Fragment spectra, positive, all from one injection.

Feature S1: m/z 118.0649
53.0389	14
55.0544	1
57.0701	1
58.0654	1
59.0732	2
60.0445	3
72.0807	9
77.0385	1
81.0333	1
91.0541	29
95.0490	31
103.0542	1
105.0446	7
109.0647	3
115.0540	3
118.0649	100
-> Ion formula C8H8N+; adduct and structure open. Eluted at 4.0 min.

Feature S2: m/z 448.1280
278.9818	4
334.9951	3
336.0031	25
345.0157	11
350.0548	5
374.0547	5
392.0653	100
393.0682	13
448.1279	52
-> Likely metal adduct ion. Estimated probability 0.50. Eluted at 4.2 min.

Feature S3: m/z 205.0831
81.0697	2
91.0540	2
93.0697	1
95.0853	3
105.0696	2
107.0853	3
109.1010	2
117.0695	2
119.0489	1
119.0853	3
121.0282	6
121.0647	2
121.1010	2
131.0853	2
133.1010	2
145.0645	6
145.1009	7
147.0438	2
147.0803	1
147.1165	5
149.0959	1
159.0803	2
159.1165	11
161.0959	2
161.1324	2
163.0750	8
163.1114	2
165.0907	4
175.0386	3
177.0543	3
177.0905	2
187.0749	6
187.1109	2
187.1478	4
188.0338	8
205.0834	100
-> Ion formula C10H14NaO3+; adduct and structure open. This ion alone may not settle the call. Eluted at 4.1 min.

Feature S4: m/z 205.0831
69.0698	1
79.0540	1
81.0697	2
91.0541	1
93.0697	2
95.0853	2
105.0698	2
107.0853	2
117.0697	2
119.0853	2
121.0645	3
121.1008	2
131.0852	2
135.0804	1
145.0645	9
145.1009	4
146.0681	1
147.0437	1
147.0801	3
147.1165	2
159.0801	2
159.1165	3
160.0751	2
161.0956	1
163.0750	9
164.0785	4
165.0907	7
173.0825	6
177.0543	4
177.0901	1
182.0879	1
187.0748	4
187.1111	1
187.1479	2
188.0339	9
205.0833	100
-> Ion C10H14NaO3+, likely [M+Na]+ of C10H14O3; structure open. This ion alone may not settle the call. Estimated probability 0.70. Eluted at 3.9 min.
Peak assignments: m/z 69.0698 C5H9+ | m/z 79.0540 C6H7+ | m/z 81.0697 C6H9+ | m/z 91.0541 C7H7+ | m/z 93.0697 C7H9+ | m/z 95.0853 C7H11+ | m/z 105.0698 C8H9+ | m/z 107.0853 C8H11+ loss of C2H3NaO3 | m/z 117.0697 C9H9+ loss of CH5NaO3 | m/z 119.0853 C9H11+ loss of CH3NaO3 | m/z 121.0645 C8H9O+ loss of C2H5NaO2 | m/z 131.0852 C10H11+ loss of H3NaO3 | m/z 135.0804 C9H11O+ loss of CH3NaO2 | m/z 145.0645 C10H9O+ loss of H5NaO2 | m/z 147.0801 C10H11O+ loss of H3NaO2 | m/z 163.0750 C10H11O2+ loss of H3NaO | m/z 165.0907 C10H13O2+ loss of HNaO | m/z 205.0833 precursor

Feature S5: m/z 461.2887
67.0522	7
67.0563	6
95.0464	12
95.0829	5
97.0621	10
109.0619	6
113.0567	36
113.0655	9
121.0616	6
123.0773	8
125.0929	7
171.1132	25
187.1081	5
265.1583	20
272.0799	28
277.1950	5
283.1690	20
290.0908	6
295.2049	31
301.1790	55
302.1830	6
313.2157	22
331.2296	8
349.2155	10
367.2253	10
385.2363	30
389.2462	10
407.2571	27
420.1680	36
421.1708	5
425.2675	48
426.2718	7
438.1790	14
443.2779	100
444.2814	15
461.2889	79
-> Ion C27H41O6+, likely [M+H]+ of C27H40O6; structure open. Estimated probability 0.89. Eluted at 4.1 min.
Peak assignments: m/z 283.1690 C19H23O2+ | m/z 295.2049 C21H27O+ | m/z 301.1790 C19H25O3+ | m/z 313.2157 C21H29O2+ | m/z 349.2155 C24H29O2+ | m/z 367.2253 C24H31O3+ loss of C3H10O3 | m/z 385.2363 C24H33O4+ loss of C3H8O2 | m/z 389.2462 C27H33O2+ loss of H8O4 | m/z 407.2571 C27H35O3+ loss of 3 H2O | m/z 425.2675 C27H37O4+ loss of 2 H2O | m/z 443.2779 C27H39O5+ loss of H2O | m/z 461.2889 precursor

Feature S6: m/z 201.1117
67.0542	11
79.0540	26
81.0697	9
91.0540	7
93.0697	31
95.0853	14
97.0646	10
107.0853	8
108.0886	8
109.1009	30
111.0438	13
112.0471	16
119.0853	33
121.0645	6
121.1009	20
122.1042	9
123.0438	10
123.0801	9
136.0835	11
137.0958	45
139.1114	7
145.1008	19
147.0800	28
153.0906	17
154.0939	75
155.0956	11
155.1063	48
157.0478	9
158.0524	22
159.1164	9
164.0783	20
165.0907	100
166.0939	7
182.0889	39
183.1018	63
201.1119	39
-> Ion C10H17O4+, likely [M+H]+ of C10H16O4; structure open. Estimated probability 0.89. Eluted at 3.9 min.
Peak assignments: m/z 67.0542 C5H7+ | m/z 79.0540 C6H7+ | m/z 81.0697 C6H9+ | m/z 91.0540 C7H7+ | m/z 93.0697 C7H9+ | m/z 95.0853 C7H11+ | m/z 97.0646 C6H9O+ | m/z 107.0853 C8H11+ loss of C2H6O4 | m/z 109.1009 C8H13+ loss of C2H4O4 | m/z 111.0438 C6H7O2+ loss of C4H10O2 | m/z 119.0853 C9H11+ loss of CH6O4 | m/z 121.0645 C8H9O+ loss of C2H8O3 | m/z 123.0438 C7H7O2+ loss of C3H10O2 | m/z 123.0801 C8H11O+ loss of C2H6O3 | m/z 137.0958 C9H13O+ loss of CH2O2 + H2O | m/z 139.1114 C9H15O+ loss of CH2O3 | m/z 147.0800 C10H11O+ loss of 3 H2O | m/z 153.0906 C9H13O2+ loss of CH4O2 | m/z 155.1063 C9H15O2+ loss of CH2O2 | m/z 165.0907 C10H13O2+ loss of 2 H2O | m/z 183.1018 C10H15O3+ loss of H2O | m/z 201.1119 precursor

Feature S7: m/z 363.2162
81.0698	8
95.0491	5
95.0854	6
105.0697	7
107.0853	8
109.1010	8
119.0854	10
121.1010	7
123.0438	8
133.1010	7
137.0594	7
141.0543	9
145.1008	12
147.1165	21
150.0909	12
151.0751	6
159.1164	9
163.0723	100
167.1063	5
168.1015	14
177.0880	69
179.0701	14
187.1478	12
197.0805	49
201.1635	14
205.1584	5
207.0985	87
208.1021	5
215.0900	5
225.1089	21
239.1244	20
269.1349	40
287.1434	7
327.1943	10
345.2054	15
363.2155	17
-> Ion C21H31O5+, likely [M+H]+ of C21H30O5; structure open. Some main peaks are unassigned, so the spectrum may be mixed. Eluted at 4.0 min.

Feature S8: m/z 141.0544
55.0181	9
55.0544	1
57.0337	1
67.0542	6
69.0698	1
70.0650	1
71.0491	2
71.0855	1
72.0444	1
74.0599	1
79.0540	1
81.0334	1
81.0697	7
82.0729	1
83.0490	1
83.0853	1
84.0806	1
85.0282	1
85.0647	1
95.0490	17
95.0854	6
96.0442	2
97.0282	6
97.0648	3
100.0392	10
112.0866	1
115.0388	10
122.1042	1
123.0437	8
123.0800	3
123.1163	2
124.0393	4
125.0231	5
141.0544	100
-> Ion C7H9O3+, likely [M+H]+ of C7H8O3; structure open. Estimated probability 0.90. Eluted at 4.1 min.
Peak assignments: m/z 55.0181 C3H3O+ loss of C4H6O2 | m/z 55.0544 C4H7+ loss of C3H2O3 | m/z 57.0337 C3H5O+ loss of C4H4O2 | m/z 67.0542 C5H7+ loss of C2H2O3 | m/z 69.0698 C5H9+ loss of C2O3 | m/z 71.0491 C4H7O+ loss of C3H2O2 | m/z 79.0540 C6H7+ loss of CH2O3 | m/z 81.0334 C5H5O+ loss of C2H4O2 | m/z 83.0490 C5H7O+ loss of C2H2O2 | m/z 85.0282 C4H5O2+ loss of C3H4O | m/z 85.0647 C5H9O+ loss of C2O2 | m/z 95.0490 C6H7O+ loss of CH2O2 | m/z 97.0282 C5H5O2+ loss of C2H4O | m/z 97.0648 C6H9O+ loss of CO2 | m/z 115.0388 C5H7O3+ loss of C2H2 | m/z 123.0437 C7H7O2+ loss of H2O | m/z 125.0231 C6H5O3+ loss of CH4 | m/z 141.0544 precursor

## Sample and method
Organism or sample type: Alternaria
Instrument: Q Exactive
Preparation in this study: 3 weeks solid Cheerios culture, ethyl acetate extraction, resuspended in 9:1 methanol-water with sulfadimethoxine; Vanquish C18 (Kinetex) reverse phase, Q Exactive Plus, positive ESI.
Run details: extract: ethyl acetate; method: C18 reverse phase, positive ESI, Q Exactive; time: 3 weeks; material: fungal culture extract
Project: Chemical and Genetic Fungal Diversity
